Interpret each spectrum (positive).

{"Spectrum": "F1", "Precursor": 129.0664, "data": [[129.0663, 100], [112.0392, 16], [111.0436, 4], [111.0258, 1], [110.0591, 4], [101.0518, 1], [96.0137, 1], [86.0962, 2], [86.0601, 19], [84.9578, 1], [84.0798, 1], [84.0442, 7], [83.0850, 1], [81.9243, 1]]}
Precursor loses NH3 to 112.0392, HNCO to 86.0601, CH3NO to 84.0442. Likely formula C5H8N2O2 ([M+H]+, ion C5H9N2O2+). This scan alone may not settle the call. Confidence 0.85. Retention time: 39 s.
Possible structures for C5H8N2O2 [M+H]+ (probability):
- 5,6-dihydro thymine, CC1CNC(=O)NC1=O (20%)
- 5-hydroxy-1,3,4,5-tetrahydro-1,3-diazepin-2-one, O=C1NC=CC(O)CN1 (6%)
- 3-(3-oxoaziridin-2-yl)propanamide, NC(=O)CCC1NC1=O (3%)
- none of these (71%)

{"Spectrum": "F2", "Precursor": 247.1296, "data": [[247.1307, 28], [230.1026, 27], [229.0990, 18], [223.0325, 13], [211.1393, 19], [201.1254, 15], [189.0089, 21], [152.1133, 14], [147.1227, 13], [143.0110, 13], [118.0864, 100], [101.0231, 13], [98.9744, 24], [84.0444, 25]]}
Precursor loses NH3 to 230.1026, C5H7NO3 to 118.0864. Likely formula C10H18N2O5 ([M+H]+, ion C10H19N2O5+). Retention time: 71 s.

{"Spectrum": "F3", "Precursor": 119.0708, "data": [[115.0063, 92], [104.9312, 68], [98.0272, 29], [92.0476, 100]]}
Likely formula C5H10O3 ([M+H]+, ion C5H11O3+). Retention time: 93 s.

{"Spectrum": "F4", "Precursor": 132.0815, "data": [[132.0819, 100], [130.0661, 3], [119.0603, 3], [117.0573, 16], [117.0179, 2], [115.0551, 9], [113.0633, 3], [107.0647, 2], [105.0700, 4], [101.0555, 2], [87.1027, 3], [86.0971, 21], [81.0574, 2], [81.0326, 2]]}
Precursor loses NH3 to 115.0551, HCN to 105.0700. Best ion formula, uncertain: C9H10N+. Possibly formed in the source. Retention time: 149 s.

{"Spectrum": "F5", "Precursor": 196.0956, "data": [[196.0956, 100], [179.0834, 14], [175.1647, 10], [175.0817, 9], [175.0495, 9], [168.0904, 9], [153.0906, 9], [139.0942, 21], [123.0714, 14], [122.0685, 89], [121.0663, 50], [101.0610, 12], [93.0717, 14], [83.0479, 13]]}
Ion formula C8H15NNaO3+; adduct and structure open. Another ion of the same compound would help confirm this. Retention time: 169 s.

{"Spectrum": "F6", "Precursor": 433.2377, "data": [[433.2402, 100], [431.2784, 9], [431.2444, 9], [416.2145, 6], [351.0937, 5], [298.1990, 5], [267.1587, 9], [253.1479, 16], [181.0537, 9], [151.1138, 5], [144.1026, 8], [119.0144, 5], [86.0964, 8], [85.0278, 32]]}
By mass alone: 86.0964 C5H12N+. Often a marker: 86.0964 (leucine or isoleucine immonium); isomers are possible. Retention time: 171 s.

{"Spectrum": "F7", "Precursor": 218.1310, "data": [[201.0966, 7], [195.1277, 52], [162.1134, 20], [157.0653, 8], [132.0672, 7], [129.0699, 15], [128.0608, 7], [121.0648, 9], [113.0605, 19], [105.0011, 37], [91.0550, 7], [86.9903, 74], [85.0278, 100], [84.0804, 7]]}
By mass alone: 91.0550 C7H7+, 84.0804 C5H10N+. Retention time: 175 s.

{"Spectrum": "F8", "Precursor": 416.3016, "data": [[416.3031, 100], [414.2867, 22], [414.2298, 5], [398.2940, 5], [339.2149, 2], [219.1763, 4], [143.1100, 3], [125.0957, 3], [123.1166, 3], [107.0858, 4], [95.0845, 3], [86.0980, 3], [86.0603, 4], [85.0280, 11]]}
Assigned ions: 398.2940 C22H40NO5+, 219.1763 C15H23O+, 107.0858 C8H11+, 85.0280 C4H5O2+. Best ion formula, uncertain: C22H42NO6+. Retention time: 180 s.

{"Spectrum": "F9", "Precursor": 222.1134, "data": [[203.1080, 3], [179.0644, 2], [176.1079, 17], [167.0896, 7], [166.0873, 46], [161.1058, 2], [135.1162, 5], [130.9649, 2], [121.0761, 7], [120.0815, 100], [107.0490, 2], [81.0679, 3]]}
Precursor loses CH2O2 to 176.1079. Fragment formulas: 176.1079 C11H14NO+, 166.0873 C9H12NO2+, 120.0815 C8H10N+. Likely 3-phenyl-2-(propanoylamino)propanoic acid, CCC(=O)NC(Cc1ccccc1)C(=O)O (C12H15NO3, [M+H]+). Class: Carboxylic acids and derivatives. Confidence 0.71. Retention time: 180 s.
Possible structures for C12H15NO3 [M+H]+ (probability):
- 3-phenyl-2-(propanoylamino)propanoic acid, CCC(=O)NC(Cc1ccccc1)C(=O)O (71%)
- none of these (29%)

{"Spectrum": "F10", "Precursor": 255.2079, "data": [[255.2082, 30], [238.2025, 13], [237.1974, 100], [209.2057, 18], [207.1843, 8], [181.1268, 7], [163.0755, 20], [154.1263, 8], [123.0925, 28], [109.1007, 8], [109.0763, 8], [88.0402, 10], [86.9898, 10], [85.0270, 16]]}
Precursor loses H2O to 237.1974. Main product ions: 237.1974 C14H25N2O+, 123.0925 C7H11N2+, 88.0402 C3H6NO2+. Best ion formula, uncertain: C14H27N2O2+. Confidence 0.83. Retention time: 182 s.

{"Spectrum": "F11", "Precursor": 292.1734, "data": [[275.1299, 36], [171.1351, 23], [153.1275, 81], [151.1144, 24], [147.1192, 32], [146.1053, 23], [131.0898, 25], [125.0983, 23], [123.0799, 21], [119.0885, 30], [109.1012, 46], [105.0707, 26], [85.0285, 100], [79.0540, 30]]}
By mass alone: 109.1012 C8H13+, 105.0707 C8H9+, 85.0285 C4H5O2+, 79.0540 C6H7+. Retention time: 189 s.

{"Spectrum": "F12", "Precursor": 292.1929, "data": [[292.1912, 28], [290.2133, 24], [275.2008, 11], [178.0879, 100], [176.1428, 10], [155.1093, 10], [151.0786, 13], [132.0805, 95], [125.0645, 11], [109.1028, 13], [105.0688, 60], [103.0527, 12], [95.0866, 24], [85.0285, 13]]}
Main product ions: 178.0879 C10H12NO2+, 176.1428 C12H18N+, 132.0805 C9H10N+, 95.0866 C7H11+, 85.0285 C4H5O2+. Likely formula C17H25NO3 ([M+H]+, ion C17H26NO3+). Confidence 0.83. Retention time: 193 s.
Possible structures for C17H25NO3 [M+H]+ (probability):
- CC(C)=C(C)CCOCc1ccc(CC(N)C(=O)O)cc1 (14%)
- none of these (86%)

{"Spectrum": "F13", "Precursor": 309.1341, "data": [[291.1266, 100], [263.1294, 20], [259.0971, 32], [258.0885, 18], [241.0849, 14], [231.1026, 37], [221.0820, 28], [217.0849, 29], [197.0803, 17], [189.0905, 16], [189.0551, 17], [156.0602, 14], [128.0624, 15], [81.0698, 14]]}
Precursor loses CH2O2 to 263.1294. Fragment formulas: 263.1294 C15H19O4+, 259.0971 C15H15O4+, 231.1026 C14H15O3+, 221.0820 C12H13O4+. Likely formula C16H20O6 ([M+H]+, ion C16H21O6+). Retention time: 215 s.

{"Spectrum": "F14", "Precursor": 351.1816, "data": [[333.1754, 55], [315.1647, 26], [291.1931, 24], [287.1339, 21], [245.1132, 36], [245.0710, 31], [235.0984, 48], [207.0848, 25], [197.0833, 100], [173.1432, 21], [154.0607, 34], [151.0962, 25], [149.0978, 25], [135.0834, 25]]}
Fragments: 235.0984 C13H15O4+, 151.0962 C6H15O4+. Likely formula C19H26O6 ([M+H]+, ion C19H27O6+). Some main peaks are unassigned, so the spectrum may be mixed. Retention time: 262 s.

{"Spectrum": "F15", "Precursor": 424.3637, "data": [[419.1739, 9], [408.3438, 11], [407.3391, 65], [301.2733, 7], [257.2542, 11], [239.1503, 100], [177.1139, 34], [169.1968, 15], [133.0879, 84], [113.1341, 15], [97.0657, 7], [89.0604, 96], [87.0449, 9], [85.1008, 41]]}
Fragments: 407.3391 C22H47O6+, 239.1503 C10H23O6+, 87.0449 C4H7O2+, 85.1008 C6H13+. [M+NH4]+ of C22H46O6; probably Laureth-5, CCCCCCCCCCCCOCCOCCOCCOCCOCCO or a near isomer. Confidence 0.78. Retention time: 343 s.
Possible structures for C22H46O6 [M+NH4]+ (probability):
- Laureth-5, CCCCCCCCCCCCOCCOCCOCCOCCOCCO (78%)
- none of these (22%)

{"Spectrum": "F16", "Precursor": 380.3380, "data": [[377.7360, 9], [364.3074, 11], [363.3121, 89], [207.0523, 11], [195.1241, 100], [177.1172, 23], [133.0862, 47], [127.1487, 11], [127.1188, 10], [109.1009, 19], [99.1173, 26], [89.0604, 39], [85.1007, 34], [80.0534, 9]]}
Precursor loses NH3 to 363.3121. Assigned ions: 363.3121 C20H43O5+, 195.1241 C8H19O5+. [M+NH4]+ of C20H42O5; probably 3,6,9,12-Tetraoxatetracosan-1-ol, CCCCCCCCCCCCOCCOCCOCCOCCO or a near isomer. Confidence 0.75. Retention time: 345 s.
Possible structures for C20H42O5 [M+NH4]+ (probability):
- 3,6,9,12-Tetraoxatetracosan-1-ol, CCCCCCCCCCCCOCCOCCOCCOCCO (43%)
- 2-[2-[2-[2-(3-methylundecoxy)ethoxy]ethoxy]ethoxy]ethanol, CCCCCCCCC(C)CCOCCOCCOCCOCCO (5%)
- none of these (52%)

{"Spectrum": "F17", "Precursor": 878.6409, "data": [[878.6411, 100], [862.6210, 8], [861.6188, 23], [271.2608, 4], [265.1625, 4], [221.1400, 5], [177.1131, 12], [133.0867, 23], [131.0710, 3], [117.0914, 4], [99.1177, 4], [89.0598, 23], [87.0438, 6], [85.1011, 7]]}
Best ion formula, uncertain: C43H92NO16+. Confidence 0.71. Retention time: 350 s.
Possible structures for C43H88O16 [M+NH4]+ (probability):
- CCCCCCCCCCCCCOCCOCCOCCOCCOCCOCCOCCOCCOCCOCCOCCOCCOCCOCCOCCO (36%)
- CC(C)CCCCCCCCCCOCCOCCOCCOCCOCCOCCOCCOCCOCCOCCOCCOCCOCCOCCOCCO (7%)
- none of these (57%)

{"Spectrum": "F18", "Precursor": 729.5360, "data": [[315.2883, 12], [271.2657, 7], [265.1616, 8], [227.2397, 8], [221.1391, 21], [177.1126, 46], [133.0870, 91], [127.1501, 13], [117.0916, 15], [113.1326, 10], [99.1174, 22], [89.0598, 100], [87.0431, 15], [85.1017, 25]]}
Fragments: 177.1126 C8H17O4+, 133.0870 C6H13O3+, 89.0598 C4H9O2+. Tentatively CCCCCCCCCCCCCOCCOCCOCCOCCOCCOCCOCCOCCOCCOCCOCCOCCO or a related isomer (C37H76O13, [M+H]+). Confidence 0.51. Retention time: 354 s.
Possible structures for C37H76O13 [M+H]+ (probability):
- CCCCCCCCCCCCCOCCOCCOCCOCCOCCOCCOCCOCCOCCOCCOCCOCCO (36%)
- CC(C)CCCCCCCCCCOCCOCCOCCOCCOCCOCCOCCOCCOCCOCCOCCOCCO (6%)
- CCCCCCC(CCCCC)COCCOCCOCCOCCOCCOCCOCCOCCOCCOCCOCCOCCO (5%)
- CCCCCCCC(CCCCC)OCCOCCOCCOCCOCCOCCOCCOCCOCCOCCOCCOCCO (4%)
- none of these (49%)

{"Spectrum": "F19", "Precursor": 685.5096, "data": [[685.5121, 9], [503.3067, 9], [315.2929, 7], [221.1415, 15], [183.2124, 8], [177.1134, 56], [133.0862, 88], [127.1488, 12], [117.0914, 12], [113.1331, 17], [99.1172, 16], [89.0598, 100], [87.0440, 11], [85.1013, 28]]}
Fragments: 177.1134 C8H17O4+, 133.0862 C6H13O3+, 113.1331 C8H17+, 99.1172 C7H15+, 89.0598 C4H9O2+, 85.1013 C6H13+. Tentatively CCCCCCCCCCCCCOCCOCCOCCOCCOCCOCCOCCOCCOCCOCCOCCO or a related isomer (C35H72O12, [M+H]+). Confidence 0.51. Retention time: 356 s.
Possible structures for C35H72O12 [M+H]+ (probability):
- CCCCCCCCCCCCCOCCOCCOCCOCCOCCOCCOCCOCCOCCOCCOCCO (37%)
- CC(C)CCCCCCCCCCOCCOCCOCCOCCOCCOCCOCCOCCOCCOCCOCCO (4%)
- none of these (59%)

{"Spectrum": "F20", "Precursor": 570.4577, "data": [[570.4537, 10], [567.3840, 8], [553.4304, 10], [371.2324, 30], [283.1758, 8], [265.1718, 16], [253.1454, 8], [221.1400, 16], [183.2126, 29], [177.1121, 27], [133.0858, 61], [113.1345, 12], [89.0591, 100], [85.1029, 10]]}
Likely formula C29H60O9 ([M+NH4]+, ion C29H64NO9+). Class: Organooxygen compounds. This scan alone may not settle the call. Confidence 0.83. Retention time: 387 s.
Possible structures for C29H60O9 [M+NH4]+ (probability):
- CCCCCCCCCCCCCOCCOCCOCCOCCOCCOCCOCCOCCO (27%)
- CC(C)CCCCCCCCCCOCCOCCOCCOCCOCCOCCOCCOCCO (6%)
- none of these (67%)

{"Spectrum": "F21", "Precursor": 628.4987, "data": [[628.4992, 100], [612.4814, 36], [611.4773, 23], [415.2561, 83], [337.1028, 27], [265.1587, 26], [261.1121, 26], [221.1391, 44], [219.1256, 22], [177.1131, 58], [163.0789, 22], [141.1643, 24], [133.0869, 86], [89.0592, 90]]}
Best ion formula, uncertain: C32H70NO10+. This scan alone may not settle the call. Confidence 0.73. Retention time: 391 s.

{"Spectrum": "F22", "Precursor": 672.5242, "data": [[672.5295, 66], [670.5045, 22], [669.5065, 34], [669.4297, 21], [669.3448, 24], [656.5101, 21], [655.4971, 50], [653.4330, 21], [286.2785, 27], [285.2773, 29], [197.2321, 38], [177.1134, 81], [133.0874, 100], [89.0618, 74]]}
Precursor loses NH3 to 655.4971. By mass alone: 133.0874 C6H13O3+. Often a marker: 133.0874 (polyethylene glycol unit); isomers are possible. Retention time: 391 s.

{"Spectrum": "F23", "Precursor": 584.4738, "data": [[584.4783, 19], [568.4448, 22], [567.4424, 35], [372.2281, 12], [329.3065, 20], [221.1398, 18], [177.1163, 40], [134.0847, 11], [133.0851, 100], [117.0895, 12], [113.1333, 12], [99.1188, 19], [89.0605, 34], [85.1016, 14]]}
Best ion formula, uncertain: C30H66NO9+. This scan alone may not settle the call. Retention time: 393 s.

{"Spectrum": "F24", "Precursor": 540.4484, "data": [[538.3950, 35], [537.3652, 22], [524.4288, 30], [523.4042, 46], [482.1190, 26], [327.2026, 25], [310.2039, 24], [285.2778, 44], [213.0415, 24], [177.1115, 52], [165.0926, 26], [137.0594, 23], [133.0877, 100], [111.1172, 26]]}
Best ion formula, uncertain: C29H58N5O4+. The call may need more than this one scan. Retention time: 410 s.

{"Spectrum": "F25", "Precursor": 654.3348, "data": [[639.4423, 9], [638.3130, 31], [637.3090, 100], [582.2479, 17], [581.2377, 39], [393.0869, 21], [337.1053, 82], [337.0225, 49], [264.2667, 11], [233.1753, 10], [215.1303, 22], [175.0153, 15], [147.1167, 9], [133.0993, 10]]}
Precursor loses NH3 to 637.3090. Best ion formula, uncertain: C33H54NO8P2+. The call may need more than this one scan. Retention time: 425 s.

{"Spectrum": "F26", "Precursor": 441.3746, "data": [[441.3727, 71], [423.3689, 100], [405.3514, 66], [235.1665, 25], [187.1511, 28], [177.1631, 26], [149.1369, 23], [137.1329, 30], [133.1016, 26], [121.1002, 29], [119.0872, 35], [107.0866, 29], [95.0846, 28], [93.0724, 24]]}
Precursor loses 2 H2O to 405.3514. Ion formula C30H49O2+; adduct and structure open. This scan alone may not settle the call. Retention time: 427 s.

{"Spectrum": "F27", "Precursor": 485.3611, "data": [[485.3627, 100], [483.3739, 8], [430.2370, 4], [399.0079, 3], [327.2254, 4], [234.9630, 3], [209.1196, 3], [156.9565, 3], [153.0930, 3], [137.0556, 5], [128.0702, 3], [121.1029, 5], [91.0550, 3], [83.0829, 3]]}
Best ion formula, uncertain: C29H50NaO4+. Another ion of the same compound would help confirm this. Retention time: 448 s.

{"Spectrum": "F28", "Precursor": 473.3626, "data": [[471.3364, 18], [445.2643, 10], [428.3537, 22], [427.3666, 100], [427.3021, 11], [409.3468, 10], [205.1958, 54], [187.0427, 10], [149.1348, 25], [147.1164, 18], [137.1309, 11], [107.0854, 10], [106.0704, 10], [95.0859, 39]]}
Precursor loses CH2O2 + H2O to 409.3468. Peaks explained: 205.1958 C15H25+, 95.0859 C7H11+. Best ion formula, uncertain: C30H49O4+. Some main peaks are unassigned, so the spectrum may be mixed. Retention time: 457 s.

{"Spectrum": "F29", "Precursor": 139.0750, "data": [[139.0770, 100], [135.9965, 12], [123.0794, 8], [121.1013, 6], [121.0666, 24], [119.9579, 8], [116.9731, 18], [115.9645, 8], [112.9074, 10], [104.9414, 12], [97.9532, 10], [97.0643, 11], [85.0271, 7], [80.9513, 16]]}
Precursor loses C2H2O to 97.0643. Ion formula C8H11O2+; adduct and structure open. This scan alone may not settle the call. Retention time: 513 s.

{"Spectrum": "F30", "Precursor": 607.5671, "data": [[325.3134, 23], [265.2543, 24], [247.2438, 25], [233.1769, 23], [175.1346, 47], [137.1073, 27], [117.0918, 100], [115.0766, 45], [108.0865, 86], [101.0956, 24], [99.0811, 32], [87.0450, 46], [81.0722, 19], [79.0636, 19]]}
Assigned ions: 175.1346 C9H19O3+, 117.0918 C6H13O2+. Best ion formula, uncertain: C39H75O4+. Confidence 0.56. Retention time: 574 s.

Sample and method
Source: Homo sapiens
Instrument: maXis
Preparation in this study: Stool extracted with 90% ethanol, diluted 2x, injected in 50% methanol; C18 reversed-phase UHPLC, Bruker maXis Impact QTOF, positive mode LC-MS/MS.
Extract: 90% ethanol
Treatment: antibiotic use: <1 month
Cesarean delivery: No
Material: stool
Clinical group: rotavirus vaccine responder
Title: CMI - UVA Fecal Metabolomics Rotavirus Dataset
Keywords: CMI, GNPS, Fecal, Metabolomics
